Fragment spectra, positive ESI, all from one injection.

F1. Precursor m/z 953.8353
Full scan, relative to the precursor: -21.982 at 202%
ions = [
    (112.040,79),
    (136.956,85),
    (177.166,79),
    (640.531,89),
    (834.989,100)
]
Composition C61H110NO6+; not identified further. The selected precursor is its M+1 isotope peak. It comes off at 1266 s. Collision energy 30.

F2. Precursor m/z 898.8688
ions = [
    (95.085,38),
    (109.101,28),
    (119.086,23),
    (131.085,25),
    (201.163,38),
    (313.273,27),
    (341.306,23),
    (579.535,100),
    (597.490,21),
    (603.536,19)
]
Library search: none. No confident formula. Fragments with one fitting formula: 131.085 C10H11+, 119.086 C9H11+, 109.101 C8H13+, 95.085 C7H11+. The spectrum may be mixed. It comes off at 1260 s. Collision energy 30.

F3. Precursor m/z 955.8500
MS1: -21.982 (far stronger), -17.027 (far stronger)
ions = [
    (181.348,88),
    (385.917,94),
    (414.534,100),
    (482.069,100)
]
Ion formula probably C61H112NO6+. The selected precursor is its M+1 isotope peak. It comes off at 1259 s. Collision energy 30.

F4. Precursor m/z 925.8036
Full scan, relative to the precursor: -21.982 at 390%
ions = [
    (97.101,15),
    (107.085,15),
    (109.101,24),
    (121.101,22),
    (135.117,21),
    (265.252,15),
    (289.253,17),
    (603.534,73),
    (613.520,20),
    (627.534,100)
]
Ion formula probably C59H106NO6+. It comes off at 1261 s. Collision energy 30.

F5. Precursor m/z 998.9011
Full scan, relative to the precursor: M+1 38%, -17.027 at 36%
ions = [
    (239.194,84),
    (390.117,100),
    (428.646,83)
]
Ion formula probably C64H118NO6+. The selected precursor is its M+2 isotope peak. It comes off at 1259 s. Collision energy 30.

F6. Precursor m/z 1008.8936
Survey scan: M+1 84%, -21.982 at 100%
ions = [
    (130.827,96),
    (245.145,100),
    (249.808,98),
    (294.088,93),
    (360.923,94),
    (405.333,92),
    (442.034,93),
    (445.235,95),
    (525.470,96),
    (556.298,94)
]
Ion formula probably C65H118NO6+. This scan alone may not settle the call. Some main peaks are unassigned, so the spectrum may be mixed. It comes off at 1260 s. Collision energy 30.

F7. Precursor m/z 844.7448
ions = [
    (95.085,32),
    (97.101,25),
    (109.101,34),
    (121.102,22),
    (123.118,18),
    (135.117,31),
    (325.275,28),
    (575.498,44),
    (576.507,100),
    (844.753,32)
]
Ion formula probably C54H99O6+. The selected precursor is its M+1 isotope peak. It comes off at 1257 s. Collision energy 30.

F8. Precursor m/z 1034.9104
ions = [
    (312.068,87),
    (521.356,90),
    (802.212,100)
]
Ion formula probably C67H120NO6+. This scan alone may not settle the call. Some main peaks are unassigned, so the spectrum may be mixed. It comes off at 1265 s. Collision energy 30.

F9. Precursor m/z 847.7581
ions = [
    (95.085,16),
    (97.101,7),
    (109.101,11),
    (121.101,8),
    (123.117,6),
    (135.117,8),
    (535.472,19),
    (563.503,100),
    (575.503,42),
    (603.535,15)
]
Ion formula probably C53H100NO6+. The selected precursor is its M+1 isotope peak. It comes off at 1263 s. Collision energy 30.

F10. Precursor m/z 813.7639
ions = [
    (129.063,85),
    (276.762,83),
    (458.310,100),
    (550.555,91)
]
Ion formula probably C49H101N2O6+. This ion alone may not settle the call. Some main peaks are unassigned, so the spectrum may be mixed. It comes off at 1265 s. Collision energy 30.

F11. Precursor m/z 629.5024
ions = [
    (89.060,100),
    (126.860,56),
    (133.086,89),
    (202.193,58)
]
Ion formula probably C32H70NO10+. The selected precursor is its M+1 isotope peak. It comes off at 1257 s. Collision energy 30.

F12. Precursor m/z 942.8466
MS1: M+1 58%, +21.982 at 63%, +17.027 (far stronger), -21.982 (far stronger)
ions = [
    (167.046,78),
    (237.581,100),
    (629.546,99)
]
Composition C60H112NO6+; not identified further. This scan alone may not settle the call. Some main peaks are unassigned, so the spectrum may be mixed. It comes off at 1263 s. Collision energy 30.

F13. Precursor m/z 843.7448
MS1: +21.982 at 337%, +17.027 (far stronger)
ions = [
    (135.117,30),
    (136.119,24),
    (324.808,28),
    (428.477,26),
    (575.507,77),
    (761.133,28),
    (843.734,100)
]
Ion formula probably C54H99O6+. This scan alone may not settle the call. It comes off at 1262 s. Collision energy 30.

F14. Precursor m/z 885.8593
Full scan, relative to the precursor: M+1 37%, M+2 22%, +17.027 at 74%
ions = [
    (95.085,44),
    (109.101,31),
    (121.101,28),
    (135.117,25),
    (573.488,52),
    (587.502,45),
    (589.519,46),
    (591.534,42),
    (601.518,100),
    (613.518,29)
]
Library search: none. No confident formula. Fragments with one fitting formula: 135.117 C10H15+, 121.101 C9H13+, 109.101 C8H13+, 95.085 C7H11+. It comes off at 1259 s. Collision energy 30.

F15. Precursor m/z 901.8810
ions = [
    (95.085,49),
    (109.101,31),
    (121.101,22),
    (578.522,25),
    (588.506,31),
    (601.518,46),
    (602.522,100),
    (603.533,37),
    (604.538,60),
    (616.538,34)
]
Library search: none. No confident formula. Fragments with one fitting formula: 121.101 C9H13+, 109.101 C8H13+, 95.085 C7H11+. The spectrum may be mixed. It comes off at 1260 s. Collision energy 30.

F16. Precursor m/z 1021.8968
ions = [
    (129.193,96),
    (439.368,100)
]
Ion formula probably C66H118NO6+. The selected precursor is its M+1 isotope peak. It comes off at 1265 s. Collision energy 30.

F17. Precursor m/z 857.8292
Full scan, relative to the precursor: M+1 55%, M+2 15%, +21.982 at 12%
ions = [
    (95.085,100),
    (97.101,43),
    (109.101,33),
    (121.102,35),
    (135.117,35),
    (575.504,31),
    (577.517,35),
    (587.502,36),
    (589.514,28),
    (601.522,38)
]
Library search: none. No confident formula. Fragments with one fitting formula: 135.117 C10H15+, 109.101 C8H13+, 97.101 C7H13+, 95.085 C7H11+. It comes off at 1258 s. Collision energy 30.

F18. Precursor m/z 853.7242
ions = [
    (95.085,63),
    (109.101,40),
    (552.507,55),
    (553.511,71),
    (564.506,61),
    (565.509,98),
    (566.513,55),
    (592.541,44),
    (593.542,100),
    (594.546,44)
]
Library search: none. No confident formula. Fragments with one fitting formula: 109.101 C8H13+, 95.085 C7H11+. The spectrum may be mixed. It comes off at 1265 s. Collision energy 30.

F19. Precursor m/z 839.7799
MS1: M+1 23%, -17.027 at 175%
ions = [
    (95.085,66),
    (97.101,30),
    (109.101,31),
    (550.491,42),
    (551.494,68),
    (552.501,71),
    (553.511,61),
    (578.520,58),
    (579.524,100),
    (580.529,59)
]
Composition C51H103N2O6+; not identified further. This ion alone may not settle the call. It comes off at 1263 s. Collision energy 30.

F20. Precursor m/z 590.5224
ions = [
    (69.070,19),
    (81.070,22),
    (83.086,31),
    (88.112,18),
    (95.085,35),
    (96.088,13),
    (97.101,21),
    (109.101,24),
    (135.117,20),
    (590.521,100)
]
Ion formula probably C38H69O4+. It comes off at 1264 s. Collision energy 30.

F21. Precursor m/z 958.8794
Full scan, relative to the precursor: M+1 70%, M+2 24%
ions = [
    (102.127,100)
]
Ion formula probably C61H116NO6+. It comes off at 1262 s. Collision energy 30.

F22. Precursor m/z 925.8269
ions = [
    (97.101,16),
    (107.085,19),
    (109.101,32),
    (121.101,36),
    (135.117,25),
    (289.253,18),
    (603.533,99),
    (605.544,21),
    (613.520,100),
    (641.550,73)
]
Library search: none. No confident formula. Fragments with one fitting formula: 135.117 C10H15+, 121.101 C9H13+, 109.101 C8H13+, 107.085 C8H11+, 97.101 C7H13+. The spectrum may be mixed. It comes off at 1265 s. Collision energy 30.

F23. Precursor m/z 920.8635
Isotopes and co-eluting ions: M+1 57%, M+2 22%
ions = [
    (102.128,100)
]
Composition C58H114NO6+; not identified further. This scan alone may not settle the call. It comes off at 1262 s. Collision energy 30.

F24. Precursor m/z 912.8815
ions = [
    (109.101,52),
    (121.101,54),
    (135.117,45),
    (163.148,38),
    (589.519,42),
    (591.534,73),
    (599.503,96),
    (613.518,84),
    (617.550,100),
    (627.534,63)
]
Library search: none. No confident formula. Fragments with one fitting formula: 163.148 C12H19+, 135.117 C10H15+, 121.101 C9H13+, 109.101 C8H13+. The spectrum may be mixed. It comes off at 1260 s. Collision energy 30.

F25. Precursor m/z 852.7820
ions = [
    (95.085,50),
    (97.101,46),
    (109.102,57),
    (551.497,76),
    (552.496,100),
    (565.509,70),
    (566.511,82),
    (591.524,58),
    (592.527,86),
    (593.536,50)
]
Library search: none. No confident formula. Fragments with one fitting formula: 97.101 C7H13+, 95.085 C7H11+. It comes off at 1258 s. Collision energy 30.

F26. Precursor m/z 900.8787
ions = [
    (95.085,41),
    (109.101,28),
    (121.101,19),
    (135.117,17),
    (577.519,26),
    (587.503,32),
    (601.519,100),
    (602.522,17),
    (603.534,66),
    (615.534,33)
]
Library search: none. No confident formula. Fragments with one fitting formula: 135.117 C10H15+, 121.101 C9H13+, 109.101 C8H13+, 95.085 C7H11+. The spectrum may be mixed. It comes off at 1259 s. Collision energy 30.

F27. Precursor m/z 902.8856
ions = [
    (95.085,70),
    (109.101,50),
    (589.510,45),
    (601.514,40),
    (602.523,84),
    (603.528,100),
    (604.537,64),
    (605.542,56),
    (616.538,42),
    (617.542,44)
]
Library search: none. No confident formula. Fragments with one fitting formula: 109.101 C8H13+, 95.085 C7H11+. It comes off at 1260 s. Collision energy 30.

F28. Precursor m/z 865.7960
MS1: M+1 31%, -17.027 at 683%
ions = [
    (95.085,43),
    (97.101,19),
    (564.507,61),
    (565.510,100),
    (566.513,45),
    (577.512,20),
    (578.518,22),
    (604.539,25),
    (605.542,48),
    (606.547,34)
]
Composition C53H105N2O6+; not identified further. This ion alone may not settle the call. It comes off at 1261 s. Collision energy 30.

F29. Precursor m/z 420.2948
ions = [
    (60.003,74),
    (88.112,83,"C5H14N+"),
    (102.128,100,"C6H16N+"),
    (130.934,44),
    (137.116,54)
]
Ion formula probably C21H42NO7+. This ion alone may not settle the call. It comes off at 1263 s. Collision energy 30.

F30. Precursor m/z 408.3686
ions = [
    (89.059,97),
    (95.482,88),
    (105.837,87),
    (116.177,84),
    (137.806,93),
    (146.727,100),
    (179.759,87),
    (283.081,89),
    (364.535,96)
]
Ion formula probably C22H50NO5+. This scan alone may not settle the call. Some main peaks are unassigned, so the spectrum may be mixed. It comes off at 1262 s. Collision energy 30.

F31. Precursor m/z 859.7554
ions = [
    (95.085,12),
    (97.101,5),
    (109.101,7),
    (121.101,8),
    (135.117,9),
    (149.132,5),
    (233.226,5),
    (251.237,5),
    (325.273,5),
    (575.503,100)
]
Ion formula probably C54H100NO6+. It comes off at 1257 s. Collision energy 30.

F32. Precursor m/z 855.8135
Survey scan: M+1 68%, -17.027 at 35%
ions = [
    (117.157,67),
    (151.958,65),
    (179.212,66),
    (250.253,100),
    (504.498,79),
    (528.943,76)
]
Ion formula probably C52H107N2O6+. This ion alone may not settle the call. It comes off at 1258 s. Collision energy 30.

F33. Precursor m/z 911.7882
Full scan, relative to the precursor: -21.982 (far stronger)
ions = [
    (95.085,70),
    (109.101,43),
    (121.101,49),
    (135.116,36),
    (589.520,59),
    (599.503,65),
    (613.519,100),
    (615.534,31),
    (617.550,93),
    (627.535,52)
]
Composition C58H104NO6+; not identified further. Class: Glycerolipids. The selected precursor is its M+1 isotope peak. It comes off at 1258 s. Collision energy 30.

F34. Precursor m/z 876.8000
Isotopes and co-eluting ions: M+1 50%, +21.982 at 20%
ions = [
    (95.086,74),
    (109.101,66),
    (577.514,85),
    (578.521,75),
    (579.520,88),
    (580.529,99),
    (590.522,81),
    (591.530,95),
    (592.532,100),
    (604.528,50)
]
Composition C55H106NO6+; not identified further. It comes off at 1258 s. Collision energy 30.

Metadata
Instrument: Thermo Orbitrap ID-X Tribrid
Run type: pooled QC
Method: positive mode lipidomics, C18
This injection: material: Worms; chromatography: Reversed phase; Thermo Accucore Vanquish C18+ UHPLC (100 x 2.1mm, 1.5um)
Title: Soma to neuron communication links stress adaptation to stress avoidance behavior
